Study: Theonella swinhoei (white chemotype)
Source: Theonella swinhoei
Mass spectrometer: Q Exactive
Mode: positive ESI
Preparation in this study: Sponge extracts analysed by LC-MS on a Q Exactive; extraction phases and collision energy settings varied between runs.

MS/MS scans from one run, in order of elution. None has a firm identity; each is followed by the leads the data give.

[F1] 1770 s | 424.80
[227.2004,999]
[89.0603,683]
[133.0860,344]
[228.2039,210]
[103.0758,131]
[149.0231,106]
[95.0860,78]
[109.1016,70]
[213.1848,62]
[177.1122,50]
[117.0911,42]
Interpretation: Fragments with one fitting formula: 109.1016 C8H13+, 103.0758 C5H11O2+, 95.0860 C7H11+, 89.0603 C4H9O2+.

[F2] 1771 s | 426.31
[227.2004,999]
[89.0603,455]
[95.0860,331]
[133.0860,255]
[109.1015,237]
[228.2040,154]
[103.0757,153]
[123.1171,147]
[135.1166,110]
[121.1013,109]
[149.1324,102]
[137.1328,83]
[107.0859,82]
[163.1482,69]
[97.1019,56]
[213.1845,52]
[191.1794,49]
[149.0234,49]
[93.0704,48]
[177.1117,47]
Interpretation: Fragments with one fitting formula: 163.1482 C12H19+, 137.1328 C10H17+, 123.1171 C9H15+, 121.1013 C9H13+, 109.1015 C8H13+, 107.0859 C8H11+, 103.0757 C5H11O2+, 97.1019 C7H13+, 95.0860 C7H11+, 89.0603 C4H9O2+.

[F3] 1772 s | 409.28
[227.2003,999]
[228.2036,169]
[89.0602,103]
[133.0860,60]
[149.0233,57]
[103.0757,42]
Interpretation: Fragments with one fitting formula: 89.0602 C4H9O2+.

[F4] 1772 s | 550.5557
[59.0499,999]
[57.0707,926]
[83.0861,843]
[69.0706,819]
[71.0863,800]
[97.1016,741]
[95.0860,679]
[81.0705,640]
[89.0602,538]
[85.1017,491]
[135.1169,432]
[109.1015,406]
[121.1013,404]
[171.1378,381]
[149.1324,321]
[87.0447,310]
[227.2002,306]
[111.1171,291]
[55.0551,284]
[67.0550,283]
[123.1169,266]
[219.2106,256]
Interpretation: Fragments with one fitting formula: 149.1324 C11H17+, 135.1169 C10H15+, 123.1169 C9H15+, 121.1013 C9H13+, 111.1171 C8H15+, 109.1015 C8H13+, 97.1016 C7H13+, 95.0860 C7H11+, 89.0602 C4H9O2+, 87.0447 C4H7O2+, 85.1017 C6H13+, 83.0861 C6H11+, 81.0705 C6H9+, 71.0863 C5H11+, 69.0706 C5H9+, 67.0550 C5H7+, 59.0499 C3H7O+, 57.0707 C4H9+, 55.0551 C4H7+.

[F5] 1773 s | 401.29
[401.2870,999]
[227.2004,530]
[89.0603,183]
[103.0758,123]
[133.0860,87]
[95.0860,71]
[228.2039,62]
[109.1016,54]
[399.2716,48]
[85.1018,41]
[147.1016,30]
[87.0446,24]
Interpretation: Fragments with one fitting formula: 109.1016 C8H13+, 103.0758 C5H11O2+, 95.0860 C7H11+, 89.0603 C4H9O2+, 85.1018 C6H13+.

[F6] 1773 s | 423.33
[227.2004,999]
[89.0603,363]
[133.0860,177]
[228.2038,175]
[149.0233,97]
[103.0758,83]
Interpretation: Fragments with one fitting formula: 103.0758 C5H11O2+, 89.0603 C4H9O2+.

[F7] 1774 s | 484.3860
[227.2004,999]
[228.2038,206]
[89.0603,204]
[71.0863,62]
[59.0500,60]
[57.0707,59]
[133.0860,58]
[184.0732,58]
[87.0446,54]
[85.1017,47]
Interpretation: Fragments with one fitting formula: 89.0603 C4H9O2+, 87.0446 C4H7O2+, 71.0863 C5H11+, 59.0500 C3H7O+, 57.0707 C4H9+.

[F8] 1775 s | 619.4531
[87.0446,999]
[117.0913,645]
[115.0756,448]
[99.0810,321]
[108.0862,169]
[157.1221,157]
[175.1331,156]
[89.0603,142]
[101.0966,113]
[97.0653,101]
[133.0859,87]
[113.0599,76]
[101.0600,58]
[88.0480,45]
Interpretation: Fragments with one fitting formula: 117.0913 C6H13O2+, 115.0756 C6H11O2+, 101.0966 C6H13O+, 101.0600 C5H9O2+, 99.0810 C6H11O+, 97.0653 C6H9O+, 89.0603 C4H9O2+, 87.0446 C4H7O2+.

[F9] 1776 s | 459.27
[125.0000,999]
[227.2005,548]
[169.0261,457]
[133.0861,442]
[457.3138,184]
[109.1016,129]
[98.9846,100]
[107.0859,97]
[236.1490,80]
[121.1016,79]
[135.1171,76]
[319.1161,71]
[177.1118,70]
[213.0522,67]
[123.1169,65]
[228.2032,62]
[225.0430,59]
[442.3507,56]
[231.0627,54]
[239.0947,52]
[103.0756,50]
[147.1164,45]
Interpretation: Fragments with one fitting formula: 135.1171 C10H15+, 123.1169 C9H15+, 121.1016 C9H13+, 109.1016 C8H13+, 107.0859 C8H11+, 103.0756 C5H11O2+.

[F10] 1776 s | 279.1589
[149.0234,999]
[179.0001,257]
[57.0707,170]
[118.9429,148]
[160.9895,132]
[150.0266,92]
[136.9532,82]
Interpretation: Fragments with one fitting formula: 57.0707 C4H9+.

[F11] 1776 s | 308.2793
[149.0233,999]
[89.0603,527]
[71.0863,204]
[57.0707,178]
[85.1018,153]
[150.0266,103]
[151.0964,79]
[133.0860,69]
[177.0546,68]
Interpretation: Fragments with one fitting formula: 89.0603 C4H9O2+, 85.1018 C6H13+, 71.0863 C5H11+, 57.0707 C4H9+.

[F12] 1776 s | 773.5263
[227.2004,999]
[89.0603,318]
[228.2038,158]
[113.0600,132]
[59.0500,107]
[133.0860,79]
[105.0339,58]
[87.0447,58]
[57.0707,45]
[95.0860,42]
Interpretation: Fragments with one fitting formula: 113.0600 C6H9O2+, 89.0603 C4H9O2+, 87.0447 C4H7O2+, 59.0500 C3H7O+.

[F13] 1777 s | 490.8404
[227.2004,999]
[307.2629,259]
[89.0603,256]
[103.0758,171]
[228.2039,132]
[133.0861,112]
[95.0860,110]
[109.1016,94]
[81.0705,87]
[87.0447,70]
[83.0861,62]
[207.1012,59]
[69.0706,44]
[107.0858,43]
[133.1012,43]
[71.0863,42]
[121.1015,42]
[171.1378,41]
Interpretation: Fragments with one fitting formula: 109.1016 C8H13+, 103.0758 C5H11O2+, 95.0860 C7H11+, 89.0603 C4H9O2+, 87.0447 C4H7O2+, 83.0861 C6H11+, 81.0705 C6H9+.

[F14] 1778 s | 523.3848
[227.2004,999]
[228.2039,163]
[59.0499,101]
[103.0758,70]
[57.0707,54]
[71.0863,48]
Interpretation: Fragments with one fitting formula: 103.0758 C5H11O2+, 59.0499 C3H7O+, 57.0707 C4H9+.

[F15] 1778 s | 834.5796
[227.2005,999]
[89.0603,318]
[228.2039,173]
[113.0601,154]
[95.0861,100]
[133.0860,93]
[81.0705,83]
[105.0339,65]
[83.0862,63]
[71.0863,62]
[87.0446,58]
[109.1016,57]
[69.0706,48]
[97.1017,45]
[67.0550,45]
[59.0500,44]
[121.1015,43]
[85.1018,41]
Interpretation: Fragments with one fitting formula: 113.0601 C6H9O2+, 109.1016 C8H13+, 95.0861 C7H11+, 89.0603 C4H9O2+, 87.0446 C4H7O2+, 83.0862 C6H11+, 81.0705 C6H9+, 71.0863 C5H11+.
